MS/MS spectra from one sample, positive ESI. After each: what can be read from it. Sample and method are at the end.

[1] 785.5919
{145.1000, 4}
{215.1777, 3}
{245.1533, 3}
{309.2572, 56} [C23H33+]
{310.2607, 29}
{311.2643, 4}
{319.2416, 3}
{337.2518, 19} [C24H33O+]
{338.2553, 12}
{355.2628, 78} [C24H35O2+]
{356.2660, 52}
{357.2724, 11}
{373.2732, 100} [C24H37O3+]
{374.2766, 61}
{375.2801, 11}
{391.2832, 44} [C24H39O4+]
{392.2868, 29}
{393.2879, 6}
Assignment: Ion formula probably C48H81O8+. RT 336 s.

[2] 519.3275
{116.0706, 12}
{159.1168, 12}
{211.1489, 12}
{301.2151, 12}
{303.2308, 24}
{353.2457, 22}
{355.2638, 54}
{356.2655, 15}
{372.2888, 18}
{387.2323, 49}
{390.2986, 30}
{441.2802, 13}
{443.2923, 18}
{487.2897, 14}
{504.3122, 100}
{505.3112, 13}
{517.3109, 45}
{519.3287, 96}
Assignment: Ion formula probably C30H47O7+. A better scan would help confirm this. RT 349 s.

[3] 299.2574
{67.0541, 14} [C5H7+]
{71.0849, 23} [C5H11+]
{79.0536, 16} [C6H7+]
{81.0692, 58} [C6H9+]
{91.0533, 14} [C7H7+]
{95.0845, 61} [C7H11+]
{97.0998, 24} [C7H13+]
{105.0689, 15} [C8H9+]
{107.0850, 32} [C8H11+]
{109.1000, 49} [C8H13+]
{119.0850, 13} [C9H11+]
{123.1152, 68} [C9H15+]
{133.1000, 25} [C10H13+]
{141.1265, 100} [C9H17O+]
{147.1164, 18} [C11H15+]
{161.1302, 14}
{169.1575, 13} [C11H21O+]
{253.2515, 14} [C17H33O+ (CH2O2 lost)]
Assignment: Tentatively 10-Oxooctadecanoic acid, CCCCCCCCC(=O)CCCCCCCCC(=O)O (C18H34O3, [M+H]+). RT 432 s.
Chance of each structure for C18H34O3 [M+H]+: 10-Oxooctadecanoic acid, CCCCCCCCC(=O)CCCCCCCCC(=O)O, p=0.65; something else, p=0.35

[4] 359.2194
{95.0853, 17} [C7H11+]
{107.0842, 17} [C8H11+]
{109.1012, 28} [C8H13+]
{119.0853, 18} [C9H11+]
{133.0999, 25} [C10H13+]
{135.1153, 44} [C10H15+]
{147.1141, 29}
{161.1316, 22} [C12H17+]
{166.1198, 17}
{175.1472, 20} [C13H19+]
{187.1476, 16} [C14H19+]
{211.1491, 21}
{215.1786, 24} [C16H23+]
{221.1526, 18} [C14H21O2+]
{247.1675, 23} [C16H23O2+]
{275.1982, 20}
{357.2785, 47}
{359.2172, 100} [C20H32NaO4+ precursor]
Assignment: Composition C20H32NaO4+; not identified further. A better scan would help confirm this. RT 305 s.

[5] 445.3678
{83.0870, 5}
{105.0677, 4}
{109.1018, 8}
{111.0782, 5}
{149.0947, 45} [C10H13O+]
{149.1311, 5} [C11H17+]
{150.0986, 13}
{151.0736, 9} [C9H11O2+]
{165.0906, 100} [C10H13O2+]
{177.0921, 7}
{179.1047, 13} [C11H15O2+]
{189.1268, 5} [C13H17O+]
{191.1063, 4} [C12H15O2+]
{205.1214, 11} [C13H17O2+]
{293.2826, 13} [C20H37O+]
{443.3599, 4}
Assignment: C29H49O3+; most likely C29H48O3 as [M+H]+. No structure assigned. Likely class: Prenol lipids. RT 459 s.
Chance of each structure for C29H48O3 [M+H]+: Cc1c(C)c2c(c(C)c1O)CC(=O)C(C)(CCCC(C)CCCC(C)CCCC(C)C)O2, p=0.06; Cc1c(C)c2c(c(C)c1O)CCC(C)(CCCC(C)CCCC(C)CCCC(C)C=O)O2 (in silico), p=0.03; Cc1c(C)c2c(c(C)c1O)CCC(C)(C(=O)CCC(C)CCCC(C)CCCC(C)C)O2 (in silico), p=0.03; something else, p=0.88

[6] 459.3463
{150.1029, 7}
{165.0906, 100} [C10H13O2+]
{166.0936, 8}
{191.1035, 6}
{201.1297, 5}
{357.2081, 5}
{411.2166, 7}
{457.2898, 21}
{457.3288, 74}
Assignment: Ion formula probably C29H47O4+. RT 426 s.

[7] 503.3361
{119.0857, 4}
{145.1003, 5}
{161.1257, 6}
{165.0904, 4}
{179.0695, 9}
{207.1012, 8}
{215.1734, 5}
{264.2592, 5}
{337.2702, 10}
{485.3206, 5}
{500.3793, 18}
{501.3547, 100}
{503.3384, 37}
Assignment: Ion formula probably C28H48NaO6+. A better scan would help confirm this. Some main peaks are unassigned, so the spectrum may be mixed. RT 390 s.

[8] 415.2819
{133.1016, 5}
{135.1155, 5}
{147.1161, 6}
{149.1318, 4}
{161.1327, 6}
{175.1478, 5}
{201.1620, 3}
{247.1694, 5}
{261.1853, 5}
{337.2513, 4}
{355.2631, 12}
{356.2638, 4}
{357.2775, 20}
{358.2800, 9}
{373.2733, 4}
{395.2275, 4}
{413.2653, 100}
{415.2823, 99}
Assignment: Composition C24H40NaO4+; not identified further. RT 355 s.

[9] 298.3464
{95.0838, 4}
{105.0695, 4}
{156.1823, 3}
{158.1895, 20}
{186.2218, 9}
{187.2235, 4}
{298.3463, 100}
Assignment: Composition C20H44N+; not identified further. A better scan would help confirm this. RT 394 s.

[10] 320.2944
{80.0486, 15} [C5H6N+]
{81.0512, 1}
{83.0834, 1}
{256.2653, 1}
{320.2943, 100} [C21H38NO+ precursor]
Assignment: Ion formula probably C21H38NO+. Likely class: Pyridines and derivatives. RT 314 s.

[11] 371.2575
{81.0691, 13} [C6H9+]
{95.0854, 6} [C7H11+]
{105.0696, 4} [C8H9+]
{107.0483, 8} [C7H7O+]
{107.0834, 3}
{121.1002, 4} [C9H13+]
{123.0798, 3} [C8H11O+]
{131.0826, 4}
{135.1154, 5} [C10H15+]
{157.1018, 8}
{158.1032, 3}
{159.1180, 6}
{175.1476, 5} [C13H19+]
{177.1259, 4} [C12H17O+]
{199.1487, 3}
{235.1681, 14} [C15H23O2+]
{353.2448, 6} [C24H33O2+ (H2O lost)]
{371.2567, 100} [C24H35O3+ precursor]
Assignment: C24H35O3+; most likely C24H34O3 as [M+H]+. No structure assigned. Likely class: Steroids and steroid derivatives. RT 409 s.
Chance of each structure for C24H34O3 [M+H]+: CC(CCC(=O)O)C1CCC2C3C(=O)C=C4C=CCCC4(C)C3CCC12C (in silico), p=0.11; CC12CCC(O)CC1=CC(=O)C1C2CCC2(C)C1CC(O)C2C1=CCCC1, p=0.10; CC(CCC(=O)O)C1CCC2C3=CC=C4CC(=O)CCC4(C)C3CCC21C, p=0.06; something else, p=0.73

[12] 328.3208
{97.1009, 1} [C7H13+]
{131.0005, 1}
{170.1535, 2} [C10H20NO+]
{184.2053, 2} [C12H26N+]
{186.1471, 1} [C10H20NO2+]
{186.2203, 11} [C12H28N+]
{187.2230, 2}
{188.1627, 13} [C10H22NO2+]
{239.0704, 1}
{239.1814, 1}
{297.1126, 1}
{328.3207, 100} [C20H42NO2+ precursor]
Assignment: C20H42NO2+; most likely C20H42NO2 as [M]+. No structure assigned. RT 319 s.
Chance of each structure for C20H41NO2 [M]+: 8-[decyl(dimethyl)azaniumyl]octanoate, CCCCCCCCCC[N+](C)(C)CCCCCCCC(=O)[O-], p=0.18; something else, p=0.82

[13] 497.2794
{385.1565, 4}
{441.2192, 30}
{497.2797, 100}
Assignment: Composition C28H43NaO4P+; not identified further. Another ion of the same compound would help confirm this. RT 470 s.

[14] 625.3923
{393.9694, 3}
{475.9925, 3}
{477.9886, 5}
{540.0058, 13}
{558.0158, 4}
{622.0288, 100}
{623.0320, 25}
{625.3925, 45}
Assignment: Composition C32H58NaO10+; not identified further. Another ion of the same compound would help confirm this. Some main peaks are unassigned, so the spectrum may be mixed. RT 396 s.

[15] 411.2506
{119.0851, 1} [C9H11+]
{147.1133, 1}
{161.1311, 1} [C12H17+]
{395.2926, 1}
{409.2037, 1}
{411.2498, 100} [C24H36NaO4+ precursor]
Assignment: Ion formula probably C24H36NaO4+. RT 340 s.
Chance of each structure for C24H36O4 [M+Na]+: CC(=O)OC1CCC2(C)C(=CCC3C2CCC2(C)C(C(C)C(=O)O)CCC32)C1, p=0.23; CC=C(C)C(=O)OC1C2(C)C=CC13CCC1C(C)(OO)CCCC1(C)C3CC2, p=0.04; CCC1CCC2C3CC=C4CC(OC(=O)CC(=O)O)CCC4(C)C3CCC12C, p=0.03; something else, p=0.70

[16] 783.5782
{337.2516, 5} [C24H33O+]
{339.2677, 3}
{355.2630, 100} [C24H35O2+]
{356.2658, 27}
{357.2785, 57} [C24H37O2+]
{358.2821, 15}
{373.2733, 18} [C24H37O3+]
{374.2769, 5}
{711.5350, 6}
{712.5392, 4}
{729.5451, 9} [C48H73O5+ (3 H2O lost)]
{730.5491, 5}
{747.5552, 3}
Assignment: Tentatively CC(CCC(=O)O)C1CCC2C3C(O)CC4CC(OC(=O)CCC(C)C5CCC6C7C(O)CC8CC(O)CCC8(C)C7CC(O)C56C)CCC4(C)C3CCC12C or a related isomer (C48H78O8, [M+H]+). RT 482 s.
Chance of each structure for C48H78O8 [M+H]+: CC(CCC(=O)O)C1CCC2C3C(O)CC4CC(OC(=O)CCC(C)C5CCC6C7C(O)CC8CC(O)CCC8(C)C7CC(O)C56C)CCC4(C)C3CCC12C, p=0.41; CC(CCC(=O)OC1CCC2(C)C(C1)CC(O)C1C2CC(O)C2(C)C(C(C)CCC(=O)O)CCC12)C1CCC2C3CCC4CC(O)CCC4(C)C3CC(O)C12C, p=0.12; CC(CCC(=O)OC1CCC2(C)C(C1)CC(O)C1C2CC(O)C2(C)C(C(C)CCC(=O)O)CCC12)C1CCC2C3C(O)CC4CC(O)CCC4(C)C3CCC12C, p=0.07; something else, p=0.40

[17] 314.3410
{109.0647, 1}
{109.0975, 1}
{156.1736, 4} [C10H22N+]
{172.1728, 1}
{174.1833, 7} [C10H24NO+]
{175.1849, 1}
{186.2201, 15} [C12H28N+]
{187.2235, 1}
{312.3220, 1}
{314.3407, 100} [C20H44NO+ precursor]
Assignment: Tentatively decyl-(8-hydroxyoctyl)-dimethylazanium, CCCCCCCCCC[N+](C)(C)CCCCCCCCO or a related isomer (C20H44NO, [M]+). RT 320 s.
Chance of each structure for C20H44NO [M]+: decyl-(8-hydroxyoctyl)-dimethylazanium, CCCCCCCCCC[N+](C)(C)CCCCCCCCO, p=0.60; something else, p=0.40

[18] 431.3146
{107.0862, 17}
{109.1020, 4}
{111.0435, 8} [C6H7O2+]
{119.0851, 100} [C9H11+]
{120.0887, 7}
{121.1001, 5} [C9H13+]
{129.0544, 8} [C6H9O3+]
{133.1014, 4} [C10H13+]
{135.0796, 62} [C9H11O+]
{136.0840, 5}
{143.0841, 4} [C11H11+]
{145.0988, 6}
{169.1015, 4}
{171.1130, 5}
{201.1640, 4}
{395.2911, 21} [C27H39O2+ (2 H2O lost)]
{396.2950, 4}
{411.2281, 4}
Assignment: C27H43O4+; most likely C27H42O4 as [M+H]+. No structure assigned. RT 342 s.

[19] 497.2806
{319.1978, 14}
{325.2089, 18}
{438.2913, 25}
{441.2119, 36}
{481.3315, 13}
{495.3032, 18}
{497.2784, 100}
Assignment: Ion formula probably C32H37N2O3+. A better scan would help confirm this. Some main peaks are unassigned, so the spectrum may be mixed. RT 473 s.

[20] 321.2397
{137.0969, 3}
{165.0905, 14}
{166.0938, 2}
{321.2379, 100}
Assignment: Ion formula probably C18H34NaO3+. A better scan would help confirm this. RT 433 s.

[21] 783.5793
{247.1684, 5} [C16H23O2+]
{261.1862, 5}
{337.2516, 11} [C24H33O+]
{339.2674, 6} [C24H35O+]
{353.2466, 4}
{354.2493, 4}
{355.2625, 87} [C24H35O2+]
{356.2661, 26}
{357.2780, 100} [C24H37O2+]
{358.2815, 30}
{359.2825, 6}
{371.2601, 4}
{373.2739, 29}
{374.2764, 9}
{711.5369, 7}
{729.5452, 10} [C48H73O5+ (3 H2O lost)]
{730.5482, 6}
{747.5573, 5}
Assignment: Tentatively CC(CCC(=O)O)C1CCC2C3C(O)CC4CC(OC(=O)CCC(C)C5CCC6C7C(O)CC8CC(O)CCC8(C)C7CC(O)C56C)CCC4(C)C3CCC12C or a related isomer (C48H78O8, [M+H]+). RT 446 s.
Chance of each structure for C48H78O8 [M+H]+: CC(CCC(=O)O)C1CCC2C3C(O)CC4CC(OC(=O)CCC(C)C5CCC6C7C(O)CC8CC(O)CCC8(C)C7CC(O)C56C)CCC4(C)C3CCC12C, p=0.21; CC(CCC(=O)OC1CCC2(C)C(C1)CC(O)C1C2CC(O)C2(C)C(C(C)CCC(=O)O)CCC12)C1CCC2C3CCC4CC(O)CCC4(C)C3CC(O)C12C, p=0.10; CC(CCC(=O)OC1CCC2(C)C(C1)CC(O)C1C2CC(O)C2(C)C(C(C)CCC(=O)O)CCC12)C1CCC2C3C(O)CC4CC(O)CCC4(C)C3CCC12C, p=0.07; something else, p=0.62

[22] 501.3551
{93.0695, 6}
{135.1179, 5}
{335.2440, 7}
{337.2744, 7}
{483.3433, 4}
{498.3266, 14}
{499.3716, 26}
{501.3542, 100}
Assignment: Losses from the precursor: H2O to 483.3433. By mass alone: 93.0695 C7H9+. RT 383 s.

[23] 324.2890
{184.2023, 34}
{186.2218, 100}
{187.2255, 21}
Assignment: Composition C20H38NO2+; not identified further. A better scan would help confirm this. RT 425 s.

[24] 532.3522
{95.0836, 5}
{120.9650, 76}
{147.1157, 6} [C11H15+]
{164.0073, 100} [C2H8NNaO4P+]
{175.1476, 4}
{369.3518, 6}
Assignment: Tentatively CC(C)CCCC(C)C1CCC2C3CC=C4CC(OP(=O)(O)OCCN)CCC4(C)C3CCC12C or a related isomer (C29H52NO4P, [M+Na]+). Likely class: Steroids and steroid derivatives. A better scan would help confirm this. RT 477 s.
Chance of each structure for C29H52NO4P [M+Na]+: CC(C)CCCC(C)C1CCC2C3CC=C4CC(OP(=O)(O)OCCN)CCC4(C)C3CCC12C, p=0.18; something else, p=0.82

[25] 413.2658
{109.0992, 3}
{119.0854, 11} [C9H11+]
{121.1009, 4} [C9H13+]
{133.1023, 8}
{135.1165, 4} [C10H15+]
{147.1150, 4} [C11H15+]
{149.1326, 5} [C11H17+]
{159.1156, 5} [C12H15+]
{161.1300, 4}
{171.1146, 5}
{173.1306, 3} [C13H17+]
{201.1612, 4}
{213.1691, 3}
{337.2504, 7} [C24H33O+ (H5NaO3 lost)]
{355.2615, 13} [C24H35O2+ (H3NaO2 lost)]
{357.2723, 5} [C22H38NaO2+ (C2O2 lost)]
{411.2231, 8}
{413.2651, 100} [C24H38NaO4+ precursor]
Assignment: C24H38NaO4+; most likely C24H38O4 as [M+Na]+. No structure assigned. Likely class: Steroids and steroid derivatives. RT 357 s.
Chance of each structure for C24H38O4 [M+Na]+: 3a,7k-chenodeoxy-cholic-acid, CC(CCC(=O)O)C1CCC2C3C(=O)CC4CC(O)CCC4(C)C3CCC12C, p=0.14; 12-Ketolithocholic acid, CC(CCC(=O)O)C1CCC2C3CCC4CC(O)CCC4(C)C3CC(=O)C12C, p=0.10; 3beta,6beta-Dihydroxychol-4-en-24-oic Acid, CC(CCC(=O)O)C1CCC2C3CC(O)C4=CC(O)CCC4(C)C3CCC12C, p=0.05; something else, p=0.71

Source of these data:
Sample origin: Homo sapiens
MS platform: maXis
Preparation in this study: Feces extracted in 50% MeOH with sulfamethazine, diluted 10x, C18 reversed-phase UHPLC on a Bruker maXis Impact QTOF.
Treatment: no buffer
Clinical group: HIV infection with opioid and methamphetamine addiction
Method: C18 RP-UHPLC, Bruker maXis Impact
Material: feces
Extract: 50% methanol
Dataset: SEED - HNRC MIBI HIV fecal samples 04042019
Keywords: CMI, SEED, HIV, fecal, Human
MassIVE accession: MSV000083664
